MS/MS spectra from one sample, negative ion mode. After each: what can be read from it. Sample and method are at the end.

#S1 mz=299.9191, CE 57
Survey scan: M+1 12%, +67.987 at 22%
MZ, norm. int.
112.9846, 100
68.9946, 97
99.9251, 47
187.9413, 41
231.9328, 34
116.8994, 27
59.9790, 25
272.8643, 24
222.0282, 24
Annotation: Reads as inorganic or metal-containing ion. Eluted at 2.7 min.

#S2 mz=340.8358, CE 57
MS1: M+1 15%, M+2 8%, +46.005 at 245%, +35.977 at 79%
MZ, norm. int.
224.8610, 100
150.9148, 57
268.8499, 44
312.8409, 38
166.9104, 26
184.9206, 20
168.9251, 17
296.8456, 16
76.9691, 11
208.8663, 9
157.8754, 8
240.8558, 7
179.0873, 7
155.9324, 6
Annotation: Reads as inorganic or metal-containing ion. Eluted at 2.4 min.

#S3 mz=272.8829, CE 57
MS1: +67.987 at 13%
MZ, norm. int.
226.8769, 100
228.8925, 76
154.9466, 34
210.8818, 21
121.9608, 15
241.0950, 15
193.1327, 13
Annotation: Reads as inorganic or metal-containing ion. Eluted at 2.4 min.

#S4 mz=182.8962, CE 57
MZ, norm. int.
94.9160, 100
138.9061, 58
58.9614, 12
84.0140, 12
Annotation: Reads as inorganic or metal-containing ion. Eluted at 2.4 min.

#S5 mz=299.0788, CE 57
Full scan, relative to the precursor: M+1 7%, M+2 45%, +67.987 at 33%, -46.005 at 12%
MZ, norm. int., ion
271.0835, 100, C13H11N4O3-
78.9577, 73, 
209.0835, 63, C12H9N4-
253.0719, 60, 
Annotation: Best ion formula, uncertain: C14H11N4O4-. Eluted at 3.0 min.

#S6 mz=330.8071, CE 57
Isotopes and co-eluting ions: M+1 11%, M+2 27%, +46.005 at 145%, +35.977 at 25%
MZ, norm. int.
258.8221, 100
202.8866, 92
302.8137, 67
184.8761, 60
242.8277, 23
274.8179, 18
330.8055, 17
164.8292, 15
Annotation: Reads as inorganic or metal-containing ion. Eluted at 2.4 min.

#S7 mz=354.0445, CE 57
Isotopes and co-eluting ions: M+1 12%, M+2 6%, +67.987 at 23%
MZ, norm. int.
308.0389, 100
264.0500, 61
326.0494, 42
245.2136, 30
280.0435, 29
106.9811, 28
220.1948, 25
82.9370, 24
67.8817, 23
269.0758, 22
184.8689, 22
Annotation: Neutral losses: CO to 326.0494, CH2O2 to 308.0389, C2H2O3 to 280.0435. Formula candidates: C18H12NO5S-, score 0.47. Eluted at 2.3 min.

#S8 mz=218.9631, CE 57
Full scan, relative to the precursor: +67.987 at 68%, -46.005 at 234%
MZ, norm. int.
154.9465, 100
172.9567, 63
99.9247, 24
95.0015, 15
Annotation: Probably not a sample metabolite as such: iron adduct ion, FeC2H11O6S-. Eluted at 2.5 min.

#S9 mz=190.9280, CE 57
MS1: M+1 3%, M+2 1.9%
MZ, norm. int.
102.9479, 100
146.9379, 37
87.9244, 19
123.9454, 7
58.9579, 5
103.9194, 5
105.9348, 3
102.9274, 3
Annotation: Reads as inorganic or metal-containing ion. Eluted at 2.4 min.

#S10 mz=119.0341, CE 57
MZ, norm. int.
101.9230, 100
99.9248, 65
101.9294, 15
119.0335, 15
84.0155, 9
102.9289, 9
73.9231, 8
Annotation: Reads as inorganic or metal-containing ion. The spectrum may be mixed. Eluted at 2.5 min.

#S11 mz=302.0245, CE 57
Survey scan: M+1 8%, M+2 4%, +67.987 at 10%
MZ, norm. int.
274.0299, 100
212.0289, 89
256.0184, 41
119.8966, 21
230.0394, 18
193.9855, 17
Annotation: Neutral losses: CO to 274.0299, CH2O2 to 256.0184. Eluted at 2.4 min.

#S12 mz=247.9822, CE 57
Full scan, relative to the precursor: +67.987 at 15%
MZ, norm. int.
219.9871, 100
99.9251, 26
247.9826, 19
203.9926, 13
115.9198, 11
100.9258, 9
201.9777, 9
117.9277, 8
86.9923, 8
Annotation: Probably not a sample metabolite as such: iron adduct ion, FeCH10N3O8-. Eluted at 2.8 min.

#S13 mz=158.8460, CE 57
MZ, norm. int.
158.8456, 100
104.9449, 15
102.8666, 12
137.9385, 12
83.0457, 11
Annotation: Reads as inorganic or metal-containing ion. Eluted at 2.3 min.

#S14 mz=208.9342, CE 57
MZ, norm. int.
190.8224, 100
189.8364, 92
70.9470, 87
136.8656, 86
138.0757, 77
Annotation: Reads as inorganic or metal-containing ion. Eluted at 2.5 min.

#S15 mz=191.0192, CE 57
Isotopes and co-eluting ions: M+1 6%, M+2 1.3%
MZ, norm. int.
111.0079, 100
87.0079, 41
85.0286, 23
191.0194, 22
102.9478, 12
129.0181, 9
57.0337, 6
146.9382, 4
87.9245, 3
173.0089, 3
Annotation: Ion formula C6H7O7-; adduct and structure open. A better scan would help confirm this. Eluted at 3.0 min.

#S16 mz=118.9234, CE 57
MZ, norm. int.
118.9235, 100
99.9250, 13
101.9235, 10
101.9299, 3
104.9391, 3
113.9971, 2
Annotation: Reads as inorganic or metal-containing ion. Eluted at 2.5 min.

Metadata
Instrument: Thermo Q Exactive HF hybrid Orbitrap
Study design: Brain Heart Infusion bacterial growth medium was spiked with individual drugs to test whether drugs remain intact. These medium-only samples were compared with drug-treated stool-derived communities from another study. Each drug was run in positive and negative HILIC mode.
Run type: blank
Title: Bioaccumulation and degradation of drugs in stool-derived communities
